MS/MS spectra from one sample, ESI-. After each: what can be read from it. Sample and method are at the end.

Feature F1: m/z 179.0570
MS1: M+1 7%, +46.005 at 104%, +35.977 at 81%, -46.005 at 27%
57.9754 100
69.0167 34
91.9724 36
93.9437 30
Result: Ion formula probably C7H7N4O2-. Much of the strong signal is not assigned to this ion. It comes off at 7.4 min. Energy setting: 53.

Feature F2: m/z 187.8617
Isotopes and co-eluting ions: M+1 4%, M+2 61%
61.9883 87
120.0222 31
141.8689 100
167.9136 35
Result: Reads as inorganic or metal-containing ion. This scan alone may not settle the call. Confidence 0.78. It comes off at 7.4 min. Energy setting: 53.

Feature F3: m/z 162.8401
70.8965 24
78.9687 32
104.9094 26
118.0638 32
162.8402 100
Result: Reads as inorganic or metal-containing ion. Confidence 0.65. It comes off at 7.3 min. Energy setting: 53.

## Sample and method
Sample origin: Rattus norvegicus
Instrument: Thermo Q Exactive Orbitrap
Time: 3 weeks treatment
Health: control (group housed)
Treatment: fluoxetine
Dose: 15 mg/kg/day
Material: serum
This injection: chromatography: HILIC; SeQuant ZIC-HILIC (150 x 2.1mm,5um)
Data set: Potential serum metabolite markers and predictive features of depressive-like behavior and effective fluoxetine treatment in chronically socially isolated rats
